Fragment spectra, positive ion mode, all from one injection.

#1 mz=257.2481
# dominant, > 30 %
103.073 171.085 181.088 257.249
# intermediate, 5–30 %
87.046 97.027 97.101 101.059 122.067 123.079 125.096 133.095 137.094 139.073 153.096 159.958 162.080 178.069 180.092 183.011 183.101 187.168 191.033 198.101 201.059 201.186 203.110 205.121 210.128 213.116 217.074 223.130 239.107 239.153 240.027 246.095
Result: Best ion formula, uncertain: C16H33O2+. Much of the strong signal is not assigned to this ion. Retention 1.9 min.

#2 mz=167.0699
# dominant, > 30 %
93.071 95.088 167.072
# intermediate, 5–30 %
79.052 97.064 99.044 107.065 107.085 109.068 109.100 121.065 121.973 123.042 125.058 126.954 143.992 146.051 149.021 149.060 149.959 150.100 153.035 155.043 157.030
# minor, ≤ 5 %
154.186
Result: Precursor loses H2O to 149.060, C2H2O to 125.058. Small ions: 121.065 C8H9O+, 107.085 C8H11+, 99.044 C5H7O2+. Formula: undetermined. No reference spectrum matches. Retention 1.9 min.

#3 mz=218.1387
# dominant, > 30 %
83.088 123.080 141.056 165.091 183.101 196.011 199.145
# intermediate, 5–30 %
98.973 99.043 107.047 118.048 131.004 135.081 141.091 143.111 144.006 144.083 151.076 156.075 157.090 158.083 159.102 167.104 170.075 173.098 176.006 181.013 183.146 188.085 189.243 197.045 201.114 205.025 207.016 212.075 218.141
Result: Ion formula C10H20NO4+; adduct and structure open. Much of the strong signal is not assigned to this ion. Retention 1.9 min.

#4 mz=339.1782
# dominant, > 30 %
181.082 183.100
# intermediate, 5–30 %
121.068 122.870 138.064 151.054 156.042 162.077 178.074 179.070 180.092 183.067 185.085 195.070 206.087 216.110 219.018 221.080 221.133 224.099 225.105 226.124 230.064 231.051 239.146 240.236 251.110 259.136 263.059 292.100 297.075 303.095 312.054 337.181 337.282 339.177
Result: Best ion formula, uncertain: C16H28NaO6+. Much of the strong signal is not assigned to this ion. Retention 1.9 min.

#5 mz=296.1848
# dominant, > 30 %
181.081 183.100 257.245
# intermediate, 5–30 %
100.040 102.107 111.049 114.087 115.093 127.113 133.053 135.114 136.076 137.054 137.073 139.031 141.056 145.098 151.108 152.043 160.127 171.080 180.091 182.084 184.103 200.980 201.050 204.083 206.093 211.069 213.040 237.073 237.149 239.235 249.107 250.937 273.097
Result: Small ions: 136.076 C8H10NO+, 100.040 C4H6NO2+. Formula: undetermined. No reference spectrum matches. Retention 1.9 min.

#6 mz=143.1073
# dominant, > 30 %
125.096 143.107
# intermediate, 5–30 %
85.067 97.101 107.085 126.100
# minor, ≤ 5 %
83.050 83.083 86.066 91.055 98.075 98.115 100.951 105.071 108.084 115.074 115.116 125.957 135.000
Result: Likely formula C8H14O2 ([M+H]+, ion C8H15O2+). This scan alone may not settle the call. Estimated probability 0.92. Retention 2.0 min.
Candidates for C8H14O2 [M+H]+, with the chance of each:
gamma-Octanolactone, CCCCC1CCC(=O)O1: 9%
3,6-Octanedione, CCC(=O)CCC(=O)CC: 4%
6-methylheptane-2,5-dione, CC(=O)CCC(=O)C(C)C: 3%
3-methylheptane-2,6-dione, CC(=O)CCC(C)C(C)=O: 3%
2,5-Octanedione, CCCC(=O)CCC(C)=O: 3%
not listed: 78%
Peak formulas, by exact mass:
83.050 C5H7O+
91.055 C7H7+
97.101 C7H13+
107.085 C8H11+
125.096 C8H13O+
143.107 precursor

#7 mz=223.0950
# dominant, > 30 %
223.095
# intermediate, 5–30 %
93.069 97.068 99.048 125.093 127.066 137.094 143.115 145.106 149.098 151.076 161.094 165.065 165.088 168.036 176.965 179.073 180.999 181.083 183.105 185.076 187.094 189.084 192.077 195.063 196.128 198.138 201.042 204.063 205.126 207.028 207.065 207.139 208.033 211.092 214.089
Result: Best ion formula, uncertain: C10H16NaO4+. This scan alone may not settle the call. Retention 2.0 min.

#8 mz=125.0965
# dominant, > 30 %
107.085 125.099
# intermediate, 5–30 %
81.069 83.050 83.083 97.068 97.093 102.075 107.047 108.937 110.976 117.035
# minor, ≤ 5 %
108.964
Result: Precursor loses H2O to 107.085, C3H6 to 83.050. Small ions: 83.050 C5H7O+. Formula: undetermined. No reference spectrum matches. Retention 2.0 min.

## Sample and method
Listed for the study as a whole: Homo sapiens, environmental samples
Instrument: maXis
Preparation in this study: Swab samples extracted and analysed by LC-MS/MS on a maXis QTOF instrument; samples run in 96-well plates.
This injection: material: house wall surface
Project: Amazon skin and environmental samples
Keywords: Amazon, skin, environment
Repository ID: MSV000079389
